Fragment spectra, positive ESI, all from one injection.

{"id": "F1", "precursor_mz": 203.1505, "productMz": [203.1504,70.0659,116.0709,88.0876,158.1291,71.0611,158.0924,115.0870,72.0816,172.1083,84.0814,158.1180,100.1127,133.0972,85.0431,120.9152,56.9466], "intensity": [1.000,0.655,0.459,0.407,0.277,0.154,0.075,0.074,0.073,0.064,0.038,0.035,0.033,0.033,0.022,0.022,0.018], "label": ["precursor","C4H8N+","C5H10NO2+","C3H10N3+","C7H16N3O+","C3H7N2+","C6H12N3O2+","C5H11N2O+","C4H10N+","C7H14N3O2+","C5H10N+","","C6H14N+","C5H13N2O2+","","",""]}
ID: [M+H]+ of C8H18N4O2; best candidate, uncertain: Symmetric dimethylarginine, CN=C(NC)NCCCC(N)C(=O)O. Class: Carboxylic acids and derivatives. Estimated probability 0.53. Elutes at 0.2 min.
Structure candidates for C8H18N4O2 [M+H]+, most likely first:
Symmetric dimethylarginine, CN=C(NC)NCCCC(N)C(=O)O (53%)
N,N-dimethylarginine, [H]N=C(NCCCC(N)C(=O)O)N(C)C (12%)
not listed (35%)

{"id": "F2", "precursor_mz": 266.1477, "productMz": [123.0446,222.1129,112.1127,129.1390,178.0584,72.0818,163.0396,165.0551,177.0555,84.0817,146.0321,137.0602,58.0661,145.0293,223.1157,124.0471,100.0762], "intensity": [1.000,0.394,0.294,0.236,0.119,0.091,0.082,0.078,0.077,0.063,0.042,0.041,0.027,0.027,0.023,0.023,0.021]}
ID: Composition C15H21O4+; not identified further. What was isolated is the M+1 isotope of that ion. Elutes at 0.8 min.

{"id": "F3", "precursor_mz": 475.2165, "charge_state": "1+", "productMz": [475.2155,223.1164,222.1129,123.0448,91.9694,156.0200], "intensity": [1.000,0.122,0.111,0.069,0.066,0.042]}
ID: Composition C20H36NaO11+; not identified further. This ion alone may not settle the call. Elutes at 1.6 min.

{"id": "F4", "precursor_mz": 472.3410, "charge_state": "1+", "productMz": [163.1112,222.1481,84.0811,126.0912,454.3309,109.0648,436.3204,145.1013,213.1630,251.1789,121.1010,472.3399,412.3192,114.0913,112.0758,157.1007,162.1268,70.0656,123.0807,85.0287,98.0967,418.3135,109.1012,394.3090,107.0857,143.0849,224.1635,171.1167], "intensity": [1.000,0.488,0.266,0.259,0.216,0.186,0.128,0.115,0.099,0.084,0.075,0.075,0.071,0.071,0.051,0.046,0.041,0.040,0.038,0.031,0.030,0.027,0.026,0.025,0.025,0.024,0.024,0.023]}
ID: Composition C29H46NO4+; not identified further. Elutes at 2.4 min.

{"id": "F5", "precursor_mz": 470.3266, "charge_state": "1+", "productMz": [470.3264,428.3149,114.0916,84.0814,410.3058,133.1012,126.0917,145.1012,157.1014,81.0704,93.0700,185.1326,121.1017,348.0444,199.1487,98.0967,152.8185,332.6956,368.1458], "intensity": [1.000,0.472,0.176,0.134,0.129,0.096,0.084,0.064,0.064,0.060,0.057,0.053,0.050,0.049,0.048,0.047,0.045,0.045,0.043], "label": ["precursor","C27H42NO3+","C6H12NO+","C5H10N+","C27H40NO2+","C10H13+","C7H12NO+","C11H13+","C12H13+","C6H9+","C7H9+","C14H17+","C9H13+","","C15H19+","C6H12N+","","",""]}
ID: Ion C29H44NO4+, likely [M+H]+ of C29H43NO4; structure open. Class: Steroids and steroid derivatives. Estimated probability 0.75. Elutes at 2.5 min.
Structure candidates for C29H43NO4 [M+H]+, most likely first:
CC(=O)N1CC(C)CC2OC3(CCC4C5CCC6CC(=O)CCC6(C)C5C(=O)C4C3C)C(C)C21 (9%)
CC(=O)N1CC(C)CCC12OC1CC3C4CCC5CC(=O)C6OC6C5(C)C4CCC3(C)C1C2C (6%)
CC(=O)N1CC(C)CCC12OC1CC3C4CCC56OC5C(=O)CCC6(C)C4CCC3(C)C1C2C (6%)
not listed (79%)

{"id": "F6", "precursor_mz": 528.4088, "productMz": [89.0601,511.3838,133.0855,71.0861,85.1016,528.4094,57.0706,83.0860,177.1115,117.0907,371.2276,99.1169,107.0702,73.0653,87.0445,273.2423,141.1636,514.1442,225.1305,437.5165,131.1182,164.0478,175.9723], "intensity": [1.000,0.564,0.545,0.476,0.440,0.431,0.329,0.186,0.153,0.100,0.089,0.082,0.079,0.075,0.065,0.063,0.052,0.051,0.048,0.045,0.043,0.043,0.041], "label": ["C4H9O2+","C26H55O9+","C6H13O3+","C5H11+","C6H13+","precursor","C4H9+","C6H11+","","C6H13O2+","C16H35O9+","C7H15+","C4H11O3+","C4H9O+","C4H7O2+","C16H33O3+","C10H21+","","","","","",""]}
ID: [M+NH4]+ of C26H54O9; probably CCCCCCCCCCOCCOCCOCCOCCOCCOCCOCCOCCO or a near isomer. Class: Organooxygen compounds. Estimated probability 0.70. Elutes at 4.4 min.
Structure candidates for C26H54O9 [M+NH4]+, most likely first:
CCCCCCCCCCOCCOCCOCCOCCOCCOCCOCCOCCO (70%)
not listed (30%)

{"id": "F7", "precursor_mz": 364.3412, "charge_state": "1+", "productMz": [151.0965,89.0603,133.0865,107.0708,57.0708,71.0865,347.3141,73.0293,85.1021,209.0004], "intensity": [1.000,0.936,0.123,0.064,0.063,0.055,0.044,0.040,0.031,0.020], "label": ["C6H15O4+","","","C4H11O3+","C4H9+","C5H11+","","C3H5O2+","",""]}
ID: [M+NH4]+ of C20H42O4; a weak lead is 2-[2-(2-tetradecoxyethoxy)ethoxy]ethanol, CCCCCCCCCCCCCCOCCOCCOCCO or something close to it. Class: Organooxygen compounds. Estimated probability 0.60. Elutes at 6.1 min.
Structure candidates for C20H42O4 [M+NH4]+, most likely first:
2-[2-(2-tetradecoxyethoxy)ethoxy]ethanol, CCCCCCCCCCCCCCOCCOCCOCCO (60%)
not listed (40%)

{"id": "F8", "precursor_mz": 167.0930, "productMz": [125.0825,167.0925,150.1027,109.0767,126.1029,124.0873,59.0613,84.0563,70.0660], "intensity": [1.000,0.117,0.106,0.074,0.046,0.040,0.034,0.027,0.023], "label": ["C5H9N4+","precursor","","C6H9N2+","","C6H10N3+","","",""]}
ID: Ion C7H11N4O+, likely [M+H]+ of C7H10N4O; structure open. Class: Organonitrogen compounds. Estimated probability 0.89. Elutes at 8.3 min.
Structure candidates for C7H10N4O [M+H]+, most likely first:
CC(=O)Nc1nc(C)nc(C)n1 (in silico) (9%)
CC(=O)Nc1nnc(C)c(C)n1 (in silico) (5%)
N-(4-amino-2-methylpyrimidin-5-yl)acetamide, CC(=O)Nc1cnc(C)nc1N (4%)
not listed (82%)

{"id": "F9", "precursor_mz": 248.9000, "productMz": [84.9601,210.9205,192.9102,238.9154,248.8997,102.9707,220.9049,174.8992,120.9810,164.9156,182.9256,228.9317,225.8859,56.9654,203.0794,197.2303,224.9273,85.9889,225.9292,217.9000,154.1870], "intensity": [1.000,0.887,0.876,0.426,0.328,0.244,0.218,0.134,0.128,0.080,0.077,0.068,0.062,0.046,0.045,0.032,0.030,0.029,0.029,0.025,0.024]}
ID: Likely inorganic or metal-containing ion. Estimated probability 0.80. Elutes at 8.8 min.

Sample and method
Organism or sample type: Solanum tuberosum
Instrument: Orbitrap
Material: tuber skin (periderm)
Extract: methanol with 1% acetic acid
Keywords: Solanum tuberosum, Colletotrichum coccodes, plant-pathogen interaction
